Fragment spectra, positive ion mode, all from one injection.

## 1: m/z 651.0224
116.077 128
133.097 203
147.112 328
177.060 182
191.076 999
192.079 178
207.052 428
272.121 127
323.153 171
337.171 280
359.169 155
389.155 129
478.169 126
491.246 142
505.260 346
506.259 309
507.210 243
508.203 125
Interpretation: Low-mass fragments fit 147.112 C6H15N2O2+, 133.097 C5H13N2O2+. Retention 0.2 min.

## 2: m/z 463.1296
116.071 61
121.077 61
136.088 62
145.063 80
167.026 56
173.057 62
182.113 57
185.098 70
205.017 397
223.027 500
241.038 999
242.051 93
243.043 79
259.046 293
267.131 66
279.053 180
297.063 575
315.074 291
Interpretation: Low-mass fragments fit 121.077 C7H9N2+, 116.071 C5H10NO2+. Retention 2.7 min.

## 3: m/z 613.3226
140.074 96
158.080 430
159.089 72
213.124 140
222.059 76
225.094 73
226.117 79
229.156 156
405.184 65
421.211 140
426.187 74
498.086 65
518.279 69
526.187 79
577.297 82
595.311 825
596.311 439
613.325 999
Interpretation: Neutral losses: H2O to 595.311. Retention 2.8 min.

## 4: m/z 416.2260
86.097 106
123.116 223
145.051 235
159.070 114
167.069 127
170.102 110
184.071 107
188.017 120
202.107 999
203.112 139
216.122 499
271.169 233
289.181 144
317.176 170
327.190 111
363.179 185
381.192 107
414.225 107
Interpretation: Ion C20H34NO8+, likely [M+H]+ of C20H33NO8; structure open. A better scan would help confirm this. Retention 2.9 min.
Candidates for C20H33NO8 [M+H]+, with the chance of each: COC(=O)CCC(=O)OCCN1C(C)(C)CC(OC(=O)CCC(=O)O)CC1(C)C (in silico): 14%; other: 86%
Assigned peaks: 381.192 C20H29O7+ (loss of H2O + NH3); 317.176 C19H25O4+ (loss of CH9NO4); 289.181 C18H25O3+; 271.169 C18H23O2+; 216.122 C10H18NO4+; 202.107 C9H16NO4+; 123.116 C9H15+; 86.097 C5H12N+

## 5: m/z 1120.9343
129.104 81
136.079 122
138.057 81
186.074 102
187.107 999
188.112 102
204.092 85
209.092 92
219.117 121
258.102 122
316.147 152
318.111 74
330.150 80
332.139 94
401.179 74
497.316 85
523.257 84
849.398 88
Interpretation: Unknown. Retention 5.4 min.

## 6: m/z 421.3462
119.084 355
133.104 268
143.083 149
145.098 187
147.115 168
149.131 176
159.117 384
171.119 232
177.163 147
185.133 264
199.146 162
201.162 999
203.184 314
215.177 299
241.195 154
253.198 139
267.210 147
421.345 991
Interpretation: Ion formula probably C30H45O+. Some main peaks are unassigned, so the spectrum may be mixed. Retention 6.5 min.

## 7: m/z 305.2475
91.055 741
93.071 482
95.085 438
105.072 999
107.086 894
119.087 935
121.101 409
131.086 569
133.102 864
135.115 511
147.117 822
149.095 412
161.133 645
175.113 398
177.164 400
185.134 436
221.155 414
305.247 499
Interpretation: Ion formula C20H33O2+; adduct and structure open. Retention 7.9 min.
Assigned peaks: 305.247 C20H33O2+ (precursor); 221.155 C14H21O2+ (loss of C6H12); 177.164 C13H21+; 161.133 C12H17+; 147.117 C11H15+; 133.102 C10H13+; 131.086 C10H11+; 121.101 C9H13+; 107.086 C8H11+; 95.085 C7H11+; 91.055 C7H7+

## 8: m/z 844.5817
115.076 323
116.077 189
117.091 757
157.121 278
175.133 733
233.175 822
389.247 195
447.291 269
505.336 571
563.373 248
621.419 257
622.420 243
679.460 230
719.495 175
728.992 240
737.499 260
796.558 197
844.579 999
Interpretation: Low-mass fragments fit 117.091 C6H13O2+, 115.076 C6H11O2+. Retention 9.5 min.

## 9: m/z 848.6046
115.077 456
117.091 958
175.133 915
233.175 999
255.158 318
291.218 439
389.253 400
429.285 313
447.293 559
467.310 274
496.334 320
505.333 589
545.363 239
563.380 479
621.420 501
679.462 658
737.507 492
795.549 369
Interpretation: Low-mass fragments fit 117.091 C6H13O2+. Retention 9.8 min.

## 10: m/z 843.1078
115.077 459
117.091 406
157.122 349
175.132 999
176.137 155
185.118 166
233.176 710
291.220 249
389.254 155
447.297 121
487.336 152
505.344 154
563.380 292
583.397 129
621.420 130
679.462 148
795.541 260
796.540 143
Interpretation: Low-mass fragments fit 117.091 C6H13O2+. Retention 9.9 min.

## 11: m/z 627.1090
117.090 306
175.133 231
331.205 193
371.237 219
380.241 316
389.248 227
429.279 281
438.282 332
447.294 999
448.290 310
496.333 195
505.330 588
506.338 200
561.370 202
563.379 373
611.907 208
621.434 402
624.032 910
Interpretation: No annotation. Retention 10.0 min.

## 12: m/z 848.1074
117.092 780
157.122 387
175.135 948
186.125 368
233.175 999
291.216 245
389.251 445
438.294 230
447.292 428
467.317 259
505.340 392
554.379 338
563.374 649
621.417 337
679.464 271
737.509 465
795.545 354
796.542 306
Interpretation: Low-mass fragments fit 157.122 C9H17O2+. Retention 10.0 min.

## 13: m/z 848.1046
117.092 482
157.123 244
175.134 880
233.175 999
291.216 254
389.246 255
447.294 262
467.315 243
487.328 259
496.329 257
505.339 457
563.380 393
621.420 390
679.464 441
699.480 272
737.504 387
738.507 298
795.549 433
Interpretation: Low-mass fragments fit 157.123 C9H17O2+, 117.092 C6H13O2+. Retention 10.6 min.

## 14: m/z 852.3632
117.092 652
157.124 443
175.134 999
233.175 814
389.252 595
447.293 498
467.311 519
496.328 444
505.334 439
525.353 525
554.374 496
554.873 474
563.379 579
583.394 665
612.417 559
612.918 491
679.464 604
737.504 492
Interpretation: Low-mass fragments fit 117.092 C6H13O2+. Retention 10.6 min.

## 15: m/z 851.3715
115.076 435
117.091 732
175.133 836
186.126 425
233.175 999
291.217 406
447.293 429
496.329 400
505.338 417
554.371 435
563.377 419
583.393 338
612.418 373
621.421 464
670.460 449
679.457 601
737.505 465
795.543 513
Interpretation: Low-mass fragments fit 117.091 C6H13O2+, 115.076 C6H11O2+. Retention 11.0 min.

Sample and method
Source: Mus musculus
Acquired on: impact
Run details: extract: methanol-water (1:1); health: healthy; method: C18 RP-UHPLC, Bruker Maxis Impact, positive ESI; material: caecum tissue
Study: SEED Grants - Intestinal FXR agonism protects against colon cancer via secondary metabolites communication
